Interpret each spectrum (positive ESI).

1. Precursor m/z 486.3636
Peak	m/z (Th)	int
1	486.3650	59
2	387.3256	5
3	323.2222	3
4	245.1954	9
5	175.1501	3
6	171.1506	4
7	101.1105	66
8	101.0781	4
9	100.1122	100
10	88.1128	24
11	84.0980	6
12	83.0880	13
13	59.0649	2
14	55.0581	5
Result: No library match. No formula scored well. Fragments with one fitting formula: 100.1122 C6H14N+, 88.1128 C5H14N+. tR 3.0 min.

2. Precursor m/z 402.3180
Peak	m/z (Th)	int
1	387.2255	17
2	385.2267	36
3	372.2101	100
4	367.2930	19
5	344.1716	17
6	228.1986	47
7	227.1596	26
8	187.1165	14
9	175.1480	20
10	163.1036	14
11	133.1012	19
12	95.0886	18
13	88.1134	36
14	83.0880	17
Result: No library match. No formula scored well. Fragments with one fitting formula: 133.1012 C10H13+, 88.1134 C5H14N+. tR 1.1 min.

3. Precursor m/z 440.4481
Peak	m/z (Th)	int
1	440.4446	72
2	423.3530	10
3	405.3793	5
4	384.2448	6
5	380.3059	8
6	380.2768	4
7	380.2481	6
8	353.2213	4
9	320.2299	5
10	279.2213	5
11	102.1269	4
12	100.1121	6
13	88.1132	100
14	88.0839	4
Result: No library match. Candidate ion formulas, none certain: C28H58NO2+ 0.57. Top candidate: [M+H]+ of C28H57NO2. Under C28H58NO2+: main product ions: 100.1121 C6H14N+, 88.1132 C5H14N+. tR 2.7 min.

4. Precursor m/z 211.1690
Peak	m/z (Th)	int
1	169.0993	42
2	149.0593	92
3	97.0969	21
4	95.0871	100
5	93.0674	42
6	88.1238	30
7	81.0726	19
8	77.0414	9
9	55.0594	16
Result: Likely formula C13H22O2 ([M+H]+, ion C13H23O2+). tR 3.3 min.

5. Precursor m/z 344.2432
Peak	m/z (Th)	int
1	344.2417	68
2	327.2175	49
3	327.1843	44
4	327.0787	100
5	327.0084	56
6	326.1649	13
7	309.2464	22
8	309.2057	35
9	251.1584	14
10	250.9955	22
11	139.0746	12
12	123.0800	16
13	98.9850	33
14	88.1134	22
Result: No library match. No formula scored well. Losses from the precursor: NH3 to 327.2175, H2O + NH3 to 309.2057. Fragments with one fitting formula: 88.1134 C5H14N+. tR 0.5 min.

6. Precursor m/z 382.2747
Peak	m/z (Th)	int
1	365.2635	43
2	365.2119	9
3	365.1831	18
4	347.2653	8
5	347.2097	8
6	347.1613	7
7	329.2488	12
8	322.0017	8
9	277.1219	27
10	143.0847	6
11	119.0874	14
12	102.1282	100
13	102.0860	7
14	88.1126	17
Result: Assigned ions: 329.2488 C22H33O2+, 102.1282 C6H16N+, 88.1126 C5H14N+. Best ion formula, uncertain: C25H36NO2+. tR 0.9 min.

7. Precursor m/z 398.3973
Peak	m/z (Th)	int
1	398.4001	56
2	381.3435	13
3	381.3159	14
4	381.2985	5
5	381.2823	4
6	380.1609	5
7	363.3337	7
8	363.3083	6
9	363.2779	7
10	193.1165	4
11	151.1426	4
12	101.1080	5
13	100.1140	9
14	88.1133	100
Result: Best ion formula, uncertain: C25H52NO2+. This scan alone may not settle the call. tR 1.8 min.

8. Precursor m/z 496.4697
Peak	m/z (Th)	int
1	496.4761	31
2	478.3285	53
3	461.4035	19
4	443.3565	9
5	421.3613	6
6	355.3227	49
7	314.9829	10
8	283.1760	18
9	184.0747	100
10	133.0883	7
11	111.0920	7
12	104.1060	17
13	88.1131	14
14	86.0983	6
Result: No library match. No formula scored well. Fragments with one fitting formula: 111.0920 C6H11N2+, 88.1131 C5H14N+. tR 2.9 min.

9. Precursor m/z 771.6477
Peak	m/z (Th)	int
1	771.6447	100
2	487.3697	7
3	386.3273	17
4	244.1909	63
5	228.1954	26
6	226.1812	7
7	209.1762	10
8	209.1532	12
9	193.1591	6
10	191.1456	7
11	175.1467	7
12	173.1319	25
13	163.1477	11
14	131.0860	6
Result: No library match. No formula scored well. Fragments with one fitting formula: 131.0860 C10H11+. tR 3.0 min.

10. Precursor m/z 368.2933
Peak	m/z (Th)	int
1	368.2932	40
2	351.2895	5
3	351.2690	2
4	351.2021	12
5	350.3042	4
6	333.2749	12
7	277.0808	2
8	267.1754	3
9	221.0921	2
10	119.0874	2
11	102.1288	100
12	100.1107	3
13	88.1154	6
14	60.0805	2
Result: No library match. Candidate ion formulas, none certain: C25H38NO+ 0.35. Fragments with one fitting formula: 102.1288 C6H16N+. tR 1.1 min.

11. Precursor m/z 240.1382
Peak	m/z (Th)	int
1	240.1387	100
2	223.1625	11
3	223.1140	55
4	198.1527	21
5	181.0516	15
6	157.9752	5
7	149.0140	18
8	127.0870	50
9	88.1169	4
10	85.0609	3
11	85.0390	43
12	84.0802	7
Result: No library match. No formula scored well. tR 2.8 min.

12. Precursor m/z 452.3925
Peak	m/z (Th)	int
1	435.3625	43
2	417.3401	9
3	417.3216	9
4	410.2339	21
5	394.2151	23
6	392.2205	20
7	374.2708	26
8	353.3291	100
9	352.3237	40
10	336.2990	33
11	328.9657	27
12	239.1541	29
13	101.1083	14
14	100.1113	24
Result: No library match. No formula scored well. Fragments with one fitting formula: 101.1083 C5H13N2+, 100.1113 C6H14N+. tR 2.0 min.

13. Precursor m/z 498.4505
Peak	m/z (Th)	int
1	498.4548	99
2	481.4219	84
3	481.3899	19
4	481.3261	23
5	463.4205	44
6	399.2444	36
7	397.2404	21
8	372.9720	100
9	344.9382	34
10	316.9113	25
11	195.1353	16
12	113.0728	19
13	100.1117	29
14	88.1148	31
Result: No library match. No formula scored well. Fragments with one fitting formula: 100.1117 C6H14N+. tR 3.0 min.

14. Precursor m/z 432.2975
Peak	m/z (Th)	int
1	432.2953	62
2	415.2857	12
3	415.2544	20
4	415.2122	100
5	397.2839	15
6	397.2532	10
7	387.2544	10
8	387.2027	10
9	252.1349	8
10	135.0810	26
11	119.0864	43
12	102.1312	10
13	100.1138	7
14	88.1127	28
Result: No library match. No formula scored well. Fragments with one fitting formula: 119.0864 C9H11+, 88.1127 C5H14N+. tR 0.8 min.

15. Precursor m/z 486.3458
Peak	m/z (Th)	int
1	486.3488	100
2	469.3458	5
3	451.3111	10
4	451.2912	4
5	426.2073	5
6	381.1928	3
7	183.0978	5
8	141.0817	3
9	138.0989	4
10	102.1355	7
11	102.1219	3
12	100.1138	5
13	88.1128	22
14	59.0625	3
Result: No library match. No formula scored well. Losses from the precursor: H2O + NH3 to 451.3111. Fragments with one fitting formula: 88.1128 C5H14N+. tR 0.8 min.

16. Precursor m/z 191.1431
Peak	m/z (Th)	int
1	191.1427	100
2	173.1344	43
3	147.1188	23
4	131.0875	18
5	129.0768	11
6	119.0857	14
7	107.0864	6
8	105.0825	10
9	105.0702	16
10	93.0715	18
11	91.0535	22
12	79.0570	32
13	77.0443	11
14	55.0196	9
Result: The ion is C13H19O+. This scan alone may not settle the call. tR 3.0 min.

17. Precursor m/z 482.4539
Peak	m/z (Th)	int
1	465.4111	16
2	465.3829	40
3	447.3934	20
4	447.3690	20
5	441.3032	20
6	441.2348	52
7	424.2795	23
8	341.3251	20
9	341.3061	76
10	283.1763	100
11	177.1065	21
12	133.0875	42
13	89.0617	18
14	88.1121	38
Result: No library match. No formula scored well. Fragments with one fitting formula: 88.1121 C5H14N+. tR 2.7 min.

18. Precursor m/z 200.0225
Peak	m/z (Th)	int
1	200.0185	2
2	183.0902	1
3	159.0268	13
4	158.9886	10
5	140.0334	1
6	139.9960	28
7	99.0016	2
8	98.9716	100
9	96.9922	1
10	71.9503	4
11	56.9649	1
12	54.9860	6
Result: Likely calcium adduct ion: CaC6H10NO4+. This scan alone may not settle the call. tR 0.1 min.

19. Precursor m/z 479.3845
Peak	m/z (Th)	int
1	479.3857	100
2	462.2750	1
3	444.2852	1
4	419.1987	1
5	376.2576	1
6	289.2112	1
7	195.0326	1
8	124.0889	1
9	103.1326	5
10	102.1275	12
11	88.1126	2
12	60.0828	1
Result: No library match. No formula scored well. Fragments with one fitting formula: 102.1275 C6H16N+, 88.1126 C5H14N+. tR 0.6 min.

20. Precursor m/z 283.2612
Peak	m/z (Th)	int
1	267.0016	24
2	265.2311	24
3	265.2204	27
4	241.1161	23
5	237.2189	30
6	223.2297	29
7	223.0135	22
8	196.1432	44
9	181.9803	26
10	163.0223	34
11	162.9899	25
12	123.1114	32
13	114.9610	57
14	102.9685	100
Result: Best ion formula, uncertain: C18H35O2+. This scan alone may not settle the call. tR 1.0 min.

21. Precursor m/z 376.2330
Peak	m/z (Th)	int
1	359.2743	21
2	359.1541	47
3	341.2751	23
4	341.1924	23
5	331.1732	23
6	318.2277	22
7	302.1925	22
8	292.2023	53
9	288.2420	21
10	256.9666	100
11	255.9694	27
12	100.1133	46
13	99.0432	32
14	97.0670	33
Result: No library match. No formula scored well. Fragments with one fitting formula: 100.1133 C6H14N+. tR 0.9 min.

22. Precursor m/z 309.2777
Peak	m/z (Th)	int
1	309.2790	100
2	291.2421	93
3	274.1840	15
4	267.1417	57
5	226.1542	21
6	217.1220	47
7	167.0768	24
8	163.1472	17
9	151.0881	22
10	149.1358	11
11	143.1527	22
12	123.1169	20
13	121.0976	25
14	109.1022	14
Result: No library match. No formula scored well. Fragments with one fitting formula: 123.1169 C9H15+, 109.1022 C8H13+. tR 1.0 min.

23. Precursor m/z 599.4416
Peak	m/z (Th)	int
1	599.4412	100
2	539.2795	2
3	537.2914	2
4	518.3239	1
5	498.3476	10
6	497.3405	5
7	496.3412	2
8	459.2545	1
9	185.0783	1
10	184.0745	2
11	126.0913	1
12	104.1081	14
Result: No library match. Candidate ion formulas, none certain: C36H59N2O5+ 0.11. Fragments with one fitting formula: 104.1081 C5H14NO+. Possible markers: 104.1081 (choline). tR 1.7 min.

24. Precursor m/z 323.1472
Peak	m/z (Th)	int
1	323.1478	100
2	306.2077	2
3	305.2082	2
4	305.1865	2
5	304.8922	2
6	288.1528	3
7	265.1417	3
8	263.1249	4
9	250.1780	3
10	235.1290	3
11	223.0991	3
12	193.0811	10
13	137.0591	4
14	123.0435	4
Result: Best ion formula, uncertain: C15H24NaO6+. This ion alone may not settle the call. tR 0.5 min.

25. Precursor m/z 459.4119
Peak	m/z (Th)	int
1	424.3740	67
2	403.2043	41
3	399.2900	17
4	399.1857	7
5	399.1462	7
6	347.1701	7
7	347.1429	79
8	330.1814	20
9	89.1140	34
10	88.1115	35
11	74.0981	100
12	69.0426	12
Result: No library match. No formula scored well. Losses from the precursor: H2O + NH3 to 424.3740. Fragments with one fitting formula: 88.1115 C5H14N+. tR 3.3 min.

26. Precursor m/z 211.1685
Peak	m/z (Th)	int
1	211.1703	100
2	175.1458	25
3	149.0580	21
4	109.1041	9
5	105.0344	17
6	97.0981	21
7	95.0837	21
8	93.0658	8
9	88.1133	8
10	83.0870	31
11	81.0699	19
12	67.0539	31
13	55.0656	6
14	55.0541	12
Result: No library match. No formula scored well. Fragments with one fitting formula: 88.1133 C5H14N+, 81.0699 C6H9+, 55.0541 C4H7+. tR 3.0 min.

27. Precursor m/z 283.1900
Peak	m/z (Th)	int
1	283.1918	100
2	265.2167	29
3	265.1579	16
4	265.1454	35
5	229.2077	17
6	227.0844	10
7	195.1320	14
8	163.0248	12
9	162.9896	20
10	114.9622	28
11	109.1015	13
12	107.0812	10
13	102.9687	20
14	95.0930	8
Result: Best ion formula, uncertain: C16H27O4+. The call may need more than this one scan. tR 0.7 min.

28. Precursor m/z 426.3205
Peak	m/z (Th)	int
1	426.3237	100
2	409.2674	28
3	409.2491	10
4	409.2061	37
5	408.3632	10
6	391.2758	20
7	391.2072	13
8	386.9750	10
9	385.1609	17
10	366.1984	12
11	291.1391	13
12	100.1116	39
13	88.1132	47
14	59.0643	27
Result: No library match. No formula scored well. Fragments with one fitting formula: 100.1116 C6H14N+, 88.1132 C5H14N+. tR 0.9 min.

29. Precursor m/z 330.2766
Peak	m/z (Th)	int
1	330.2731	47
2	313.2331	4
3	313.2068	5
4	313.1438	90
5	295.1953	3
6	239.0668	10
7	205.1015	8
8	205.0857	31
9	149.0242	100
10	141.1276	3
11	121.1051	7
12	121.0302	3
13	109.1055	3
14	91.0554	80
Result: Best ion formula, uncertain: C20H37NNaO+. This ion alone may not settle the call. tR 2.9 min.

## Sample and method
Organism or sample type: Mus musculus
This injection: health: control; material: plasma; genotype: db/m; enos background: +/+
Project: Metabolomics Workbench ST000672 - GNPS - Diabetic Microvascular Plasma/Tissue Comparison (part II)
